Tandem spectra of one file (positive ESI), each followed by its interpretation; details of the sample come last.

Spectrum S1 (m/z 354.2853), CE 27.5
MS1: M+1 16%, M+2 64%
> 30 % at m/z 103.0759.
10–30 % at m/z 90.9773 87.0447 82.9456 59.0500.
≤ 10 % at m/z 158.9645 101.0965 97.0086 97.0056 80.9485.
Main product ions: 103.0759 C5H11O2+, 59.0500 C3H7O+. Tentatively CCCCOCCOCCOCOCCOCCOCCCC (C17H36O6, [M+NH4]+). (p = 0.60). Elutes at 102 s.
Chance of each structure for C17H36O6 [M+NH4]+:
  CCCCOCCOCCOCOCCOCCOCCCC, p=60%
  other, p=40%

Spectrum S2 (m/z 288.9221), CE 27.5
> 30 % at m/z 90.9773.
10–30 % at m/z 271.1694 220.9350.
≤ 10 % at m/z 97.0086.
Reads as inorganic or metal-containing ion. A better scan would help confirm this. (p = 0.78) The spectrum may be mixed. Elutes at 102 s.

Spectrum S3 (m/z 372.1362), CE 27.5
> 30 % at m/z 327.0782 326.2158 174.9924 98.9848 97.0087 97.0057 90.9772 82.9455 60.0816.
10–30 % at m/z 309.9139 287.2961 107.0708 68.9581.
Precursor loses C2H7N to 327.0782. Low-mass fragments fit 107.0708 C4H11O3+. No formula scored well. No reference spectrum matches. The spectrum may be mixed. Elutes at 101 s.

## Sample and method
Sample origin: Homo sapiens
Instrument: Thermo Q Exactive Orbitrap
Preparation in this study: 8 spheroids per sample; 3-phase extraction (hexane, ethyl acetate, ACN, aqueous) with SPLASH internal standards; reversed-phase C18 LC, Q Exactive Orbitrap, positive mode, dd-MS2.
Run details: treatment: adipogenic differentiation cocktail; method: ACN phase; reversed phase C18; positive mode; extract: ACN phase; strain: TERT-hWA; material: Adipocyte spheroids; time: day 6
Dataset: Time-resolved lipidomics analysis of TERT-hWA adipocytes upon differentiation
